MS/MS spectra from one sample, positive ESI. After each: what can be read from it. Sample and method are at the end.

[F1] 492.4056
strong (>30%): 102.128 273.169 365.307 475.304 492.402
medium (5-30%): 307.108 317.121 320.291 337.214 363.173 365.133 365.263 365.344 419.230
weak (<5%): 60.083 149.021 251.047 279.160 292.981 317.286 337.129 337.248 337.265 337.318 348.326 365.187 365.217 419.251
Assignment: Tentative composition C30H54NO4+. Observed at 3.5 min.

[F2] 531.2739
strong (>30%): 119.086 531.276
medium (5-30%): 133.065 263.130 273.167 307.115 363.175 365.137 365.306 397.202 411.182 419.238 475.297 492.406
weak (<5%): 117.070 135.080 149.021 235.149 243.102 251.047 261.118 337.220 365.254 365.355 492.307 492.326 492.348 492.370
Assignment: Tentative formulas, best first: C29H40KN4O3+ 0.53. The first would be C29H40N4O3 as [M+K]+. Under C29H40KN4O3+: assigned ions: 365.137 C18H22KN4O2+, 363.175 C22H28KO2+, 307.115 C12H20KN4O3+, 273.167 C10H26KN4O2+, 263.130 C16H15N4+, 133.065 C9H9O+, 119.086 C9H11+. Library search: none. Observed at 3.5 min.

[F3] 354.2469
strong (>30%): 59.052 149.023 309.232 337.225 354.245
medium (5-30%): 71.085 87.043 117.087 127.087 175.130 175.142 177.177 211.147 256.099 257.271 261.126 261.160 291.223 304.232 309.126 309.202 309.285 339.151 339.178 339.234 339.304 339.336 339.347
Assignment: The ion is C16H36NO7+. This scan alone may not settle the call. Observed at 3.5 min.

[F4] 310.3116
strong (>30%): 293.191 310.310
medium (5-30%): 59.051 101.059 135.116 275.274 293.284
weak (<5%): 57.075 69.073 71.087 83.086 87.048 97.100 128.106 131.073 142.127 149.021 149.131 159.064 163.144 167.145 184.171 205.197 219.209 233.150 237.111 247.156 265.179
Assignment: Mass differences fit NH3 to 293.284, H2O + NH3 to 275.274. By mass alone: 97.100 C7H13+, 83.086 C6H11+. No confident formula. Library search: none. Observed at 3.6 min.

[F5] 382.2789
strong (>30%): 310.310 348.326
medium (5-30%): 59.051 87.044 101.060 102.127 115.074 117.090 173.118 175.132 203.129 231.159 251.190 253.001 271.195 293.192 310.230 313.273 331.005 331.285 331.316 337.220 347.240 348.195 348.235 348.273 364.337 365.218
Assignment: Mass differences fit H2O + NH3 to 347.240. By mass alone: 102.127 C6H16N+, 87.044 C4H7O2+. No confident formula. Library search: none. Observed at 3.6 min.

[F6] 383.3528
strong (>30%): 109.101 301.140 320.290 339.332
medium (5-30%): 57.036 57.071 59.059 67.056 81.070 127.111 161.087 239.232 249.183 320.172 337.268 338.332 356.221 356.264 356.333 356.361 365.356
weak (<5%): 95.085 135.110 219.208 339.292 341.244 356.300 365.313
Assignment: Tentative composition C24H47O3+. Observed at 3.6 min.

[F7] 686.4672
strong (>30%): 149.022 [C8H5O3+] 279.157 [C16H23O4+] 391.283 [C24H39O4+] 413.266 [C26H37O4+]
medium (5-30%): 167.033 [C8H7O4+] 205.084 423.344 [C26H47O4+] 442.340 665.348 682.378
weak (<5%): 237.162 261.152 301.139 383.321 411.188 425.304 441.190 532.374 545.244 682.344 682.432 682.490 682.533 682.566 686.477
Assignment: Likely formula C40H60O8 ([M+NH4]+, ion C40H64NO8+). Another ion of the same compound would help confirm this. Observed at 3.6 min.

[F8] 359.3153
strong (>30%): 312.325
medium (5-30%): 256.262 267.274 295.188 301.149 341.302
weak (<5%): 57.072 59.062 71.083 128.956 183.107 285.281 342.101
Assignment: The ion is C21H43O4+. This scan alone may not settle the call. Much of the strong signal is not assigned to this ion. Observed at 3.7 min.

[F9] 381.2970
strong (>30%): 341.306 [C21H41O3+] 381.298 [C21H42NaO4+ precursor]
medium (5-30%): 267.269 [C18H35O+] 312.327 359.203 359.317 359.374
weak (<5%): 102.127 249.261 256.266 285.277 312.358 342.092 376.327 376.353
Assignment: Likely formula C21H42O4 ([M+Na]+, ion C21H42NaO4+). Another ion of the same compound would help confirm this. Observed at 3.7 min.

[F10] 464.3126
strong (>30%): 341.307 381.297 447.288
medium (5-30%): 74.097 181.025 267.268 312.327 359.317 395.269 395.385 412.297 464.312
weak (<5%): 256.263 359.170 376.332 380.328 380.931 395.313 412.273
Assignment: Mass differences fit NH3 to 447.288. Tentative formulas, best first: C25H42N3O5+ 0.61; C23H47NO6P+ 0.37. Under C25H42N3O5+: fragments: 447.288 C25H39N2O5+, 381.297 C23H41O4+, 267.268 C18H35O+, 181.025 C7H5N2O4+, 74.097 C4H12N+. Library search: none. Observed at 3.7 min.

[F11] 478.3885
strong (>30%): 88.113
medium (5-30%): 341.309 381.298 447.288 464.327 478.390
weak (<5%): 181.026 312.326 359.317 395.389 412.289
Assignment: Tentative formulas, best first: C29H52NO4+ 0.59. Under C29H52NO4+: main product ions: 395.389 C26H51O2+, 381.298 C23H41O4+, 359.317 C21H43O4+, 88.113 C5H14N+. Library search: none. Observed at 3.7 min.

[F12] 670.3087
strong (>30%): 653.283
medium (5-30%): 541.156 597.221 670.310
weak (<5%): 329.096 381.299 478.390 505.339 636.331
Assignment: Mass differences fit NH3 to 653.283. Tentative formulas, best first: C32H48NO14+ 0.46. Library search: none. Observed at 3.7 min.

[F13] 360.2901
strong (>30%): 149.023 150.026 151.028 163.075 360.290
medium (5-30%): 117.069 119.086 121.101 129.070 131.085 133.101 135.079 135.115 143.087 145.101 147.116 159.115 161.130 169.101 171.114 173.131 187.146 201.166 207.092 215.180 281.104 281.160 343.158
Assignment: The ion is C23H38NO2+. This scan alone may not settle the call. Much of the strong signal is not assigned to this ion. Observed at 3.7 min.

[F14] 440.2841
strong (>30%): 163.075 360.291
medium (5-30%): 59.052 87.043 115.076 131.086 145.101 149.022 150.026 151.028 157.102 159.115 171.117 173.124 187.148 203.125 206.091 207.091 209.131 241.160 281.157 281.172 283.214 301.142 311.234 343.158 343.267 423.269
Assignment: By mass alone: 171.117 C13H15+, 157.102 C12H13+, 131.086 C10H11+, 87.043 C4H7O2+. No confident formula. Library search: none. Observed at 3.8 min.

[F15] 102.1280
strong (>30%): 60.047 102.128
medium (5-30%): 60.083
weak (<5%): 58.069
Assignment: Tentative composition C6H16N+. Much of the strong signal is not assigned to this ion. Observed at 3.8 min.

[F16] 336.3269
strong (>30%): 310.310 [C20H40NO+] 336.326 [C22H42NO+ precursor]
medium (5-30%): 293.194 301.289 [C22H37+] 319.299 [C22H39O+]
weak (<5%): 95.086 121.101 123.117 135.117 310.231
Assignment: Tentative composition C22H42NO+. Observed at 3.8 min.

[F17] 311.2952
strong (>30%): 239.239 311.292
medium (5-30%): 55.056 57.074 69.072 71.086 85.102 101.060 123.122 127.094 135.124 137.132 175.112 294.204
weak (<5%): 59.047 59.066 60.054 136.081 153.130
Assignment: The ion is C20H39O2+. This scan alone may not settle the call. Observed at 3.9 min.

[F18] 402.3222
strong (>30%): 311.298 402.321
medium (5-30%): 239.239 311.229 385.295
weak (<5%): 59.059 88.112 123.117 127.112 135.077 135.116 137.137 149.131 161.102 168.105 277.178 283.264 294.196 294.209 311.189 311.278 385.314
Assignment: Mass differences fit NH3 to 385.295. By mass alone: 123.117 C9H15+. No confident formula. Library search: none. Observed at 3.9 min.

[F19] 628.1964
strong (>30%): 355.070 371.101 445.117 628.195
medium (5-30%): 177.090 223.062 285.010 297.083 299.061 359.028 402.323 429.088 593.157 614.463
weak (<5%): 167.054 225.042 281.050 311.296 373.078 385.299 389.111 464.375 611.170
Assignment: Likely siloxane background ion. Observed at 3.9 min.

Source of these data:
Run type: pooled QC
Method: QTOF positive mode
Title: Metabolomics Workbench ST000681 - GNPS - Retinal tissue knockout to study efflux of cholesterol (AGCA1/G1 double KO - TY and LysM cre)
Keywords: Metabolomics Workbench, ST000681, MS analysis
